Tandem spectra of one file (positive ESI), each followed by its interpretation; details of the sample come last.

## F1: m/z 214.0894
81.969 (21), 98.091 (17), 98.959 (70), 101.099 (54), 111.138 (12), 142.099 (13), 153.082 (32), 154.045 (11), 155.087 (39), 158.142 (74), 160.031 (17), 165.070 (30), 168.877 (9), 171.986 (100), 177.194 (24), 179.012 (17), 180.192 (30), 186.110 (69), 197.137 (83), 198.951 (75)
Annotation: Tentative composition C10H16NO2S+. A better scan would help confirm this. Much of the strong signal is not assigned to this ion. Observed at 0.5 min.

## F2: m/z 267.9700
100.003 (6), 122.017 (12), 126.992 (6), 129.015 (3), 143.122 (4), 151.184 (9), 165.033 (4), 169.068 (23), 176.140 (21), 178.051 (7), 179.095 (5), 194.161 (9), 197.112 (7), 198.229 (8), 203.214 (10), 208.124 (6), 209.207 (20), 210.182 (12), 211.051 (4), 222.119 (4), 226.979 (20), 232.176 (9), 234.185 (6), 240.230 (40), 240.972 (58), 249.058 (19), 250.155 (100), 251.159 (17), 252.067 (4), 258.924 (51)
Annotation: Reads as inorganic or metal-containing ion. A better scan would help confirm this. (p = 0.78). Observed at 0.5 min.

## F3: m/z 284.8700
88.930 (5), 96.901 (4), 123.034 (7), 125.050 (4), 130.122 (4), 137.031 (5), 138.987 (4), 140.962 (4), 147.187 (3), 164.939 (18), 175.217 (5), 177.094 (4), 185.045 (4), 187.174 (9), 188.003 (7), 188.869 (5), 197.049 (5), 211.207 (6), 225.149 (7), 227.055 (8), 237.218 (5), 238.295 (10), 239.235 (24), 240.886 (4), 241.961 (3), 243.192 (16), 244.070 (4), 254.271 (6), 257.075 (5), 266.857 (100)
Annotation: Reads as inorganic or metal-containing ion. A better scan would help confirm this. (p = 0.78). Observed at 1.1 min.

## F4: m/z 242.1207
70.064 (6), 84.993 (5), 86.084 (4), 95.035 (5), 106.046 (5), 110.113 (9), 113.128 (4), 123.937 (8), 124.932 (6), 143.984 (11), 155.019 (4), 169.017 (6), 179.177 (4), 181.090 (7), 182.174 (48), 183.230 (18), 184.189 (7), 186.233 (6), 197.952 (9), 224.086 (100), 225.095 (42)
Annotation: Tentative composition C12H20NO2S+. A better scan would help confirm this. (p = 0.70). Observed at 1.1 min.
Peak formulas, by exact mass: 70.064 = C4H8N+ | 224.086 = C12H16O2S+• | 225.095 = C12H17O2S+ loss of NH3

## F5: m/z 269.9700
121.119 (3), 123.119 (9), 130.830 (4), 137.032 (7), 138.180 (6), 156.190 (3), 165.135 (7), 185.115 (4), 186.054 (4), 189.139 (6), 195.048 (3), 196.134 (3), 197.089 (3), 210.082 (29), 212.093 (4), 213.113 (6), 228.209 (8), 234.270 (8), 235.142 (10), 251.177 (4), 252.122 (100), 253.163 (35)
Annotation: Reads as inorganic or metal-containing ion. A better scan would help confirm this. (p = 0.78). Observed at 1.7 min.

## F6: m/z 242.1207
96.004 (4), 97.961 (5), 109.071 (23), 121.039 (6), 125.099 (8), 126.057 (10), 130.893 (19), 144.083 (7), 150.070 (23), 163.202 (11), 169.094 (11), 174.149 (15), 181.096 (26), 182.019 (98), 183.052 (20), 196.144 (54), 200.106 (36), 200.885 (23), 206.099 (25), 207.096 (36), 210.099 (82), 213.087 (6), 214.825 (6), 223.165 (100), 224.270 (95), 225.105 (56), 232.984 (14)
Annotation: Tentative composition C12H20NO2S+. A better scan would help confirm this. Much of the strong signal is not assigned to this ion. Observed at 1.7 min.

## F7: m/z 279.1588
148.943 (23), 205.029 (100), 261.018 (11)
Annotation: The ion is C16H23O4+. A better scan would help confirm this. Much of the strong signal is not assigned to this ion. Observed at 1.8 min.

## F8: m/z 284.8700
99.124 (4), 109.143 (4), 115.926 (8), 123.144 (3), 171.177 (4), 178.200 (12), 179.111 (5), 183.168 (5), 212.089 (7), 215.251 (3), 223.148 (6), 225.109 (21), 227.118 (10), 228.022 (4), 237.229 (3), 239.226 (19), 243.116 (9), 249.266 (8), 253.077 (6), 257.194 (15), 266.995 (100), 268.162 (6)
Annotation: Reads as inorganic or metal-containing ion. A better scan would help confirm this. (p = 0.78). Observed at 1.8 min.

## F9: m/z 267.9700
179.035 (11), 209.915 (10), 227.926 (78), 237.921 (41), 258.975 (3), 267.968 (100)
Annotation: Reads as inorganic or metal-containing ion. (p = 0.80). Observed at 2.0 min.

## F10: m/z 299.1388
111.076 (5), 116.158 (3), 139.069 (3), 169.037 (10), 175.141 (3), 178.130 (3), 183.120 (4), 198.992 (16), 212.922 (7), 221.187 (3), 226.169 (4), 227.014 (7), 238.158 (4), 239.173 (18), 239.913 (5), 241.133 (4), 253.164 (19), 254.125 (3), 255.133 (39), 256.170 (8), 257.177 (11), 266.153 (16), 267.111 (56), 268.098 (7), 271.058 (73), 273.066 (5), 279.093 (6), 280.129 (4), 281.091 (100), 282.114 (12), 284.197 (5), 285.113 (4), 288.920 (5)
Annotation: Tentative composition C17H19N2O3+. A better scan would help confirm this. Much of the strong signal is not assigned to this ion. Observed at 2.3 min.

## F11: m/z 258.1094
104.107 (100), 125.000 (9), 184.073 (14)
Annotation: Formula candidates: C8H21NO6P+, score 0.60; C10H21KNO4+, score 0.09. If C8H21NO6P+: peaks explained: 184.073 C5H15NO4P+, 125.000 C2H6O4P+, 104.107 C5H14NO+. Observed at 2.3 min.

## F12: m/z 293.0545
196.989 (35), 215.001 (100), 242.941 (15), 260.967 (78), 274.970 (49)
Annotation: Reads as inorganic or metal-containing ion. A better scan would help confirm this. (p = 0.78). Observed at 2.4 min.

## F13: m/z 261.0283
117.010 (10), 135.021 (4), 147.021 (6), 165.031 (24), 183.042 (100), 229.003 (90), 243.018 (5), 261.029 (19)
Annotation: Reads as calcium adduct ion (CaC8H13O7+). (p = 0.67). Observed at 2.4 min.

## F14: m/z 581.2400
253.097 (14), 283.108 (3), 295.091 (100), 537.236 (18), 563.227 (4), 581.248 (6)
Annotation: Tentative composition C33H33N4O6+. Likely class: Tetrapyrroles and derivatives. A better scan would help confirm this. (p = 0.73). Observed at 2.4 min.
Peak formulas, by exact mass: 253.097 = C15H13N2O2+ | 295.091 = C13H15N2O6+

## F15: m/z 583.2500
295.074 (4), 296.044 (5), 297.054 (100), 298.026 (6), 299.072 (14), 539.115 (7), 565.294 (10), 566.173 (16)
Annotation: Tentative composition C30H40NaO10+. A better scan would help confirm this. (p = 0.79). Observed at 2.5 min.
Peak formulas, by exact mass: 299.072 = C20H11O3+

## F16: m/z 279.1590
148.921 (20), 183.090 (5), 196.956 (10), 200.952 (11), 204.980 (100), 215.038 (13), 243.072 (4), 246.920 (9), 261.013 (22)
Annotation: The ion is C16H23O4+. A better scan would help confirm this. Much of the strong signal is not assigned to this ion. Observed at 2.6 min.

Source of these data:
Organism or sample type: Homo sapiens
Instrument: LTQ Velos ETD
Method: LC-MS/MS lipidomics, positive mode
Material: blood plasma
Clinical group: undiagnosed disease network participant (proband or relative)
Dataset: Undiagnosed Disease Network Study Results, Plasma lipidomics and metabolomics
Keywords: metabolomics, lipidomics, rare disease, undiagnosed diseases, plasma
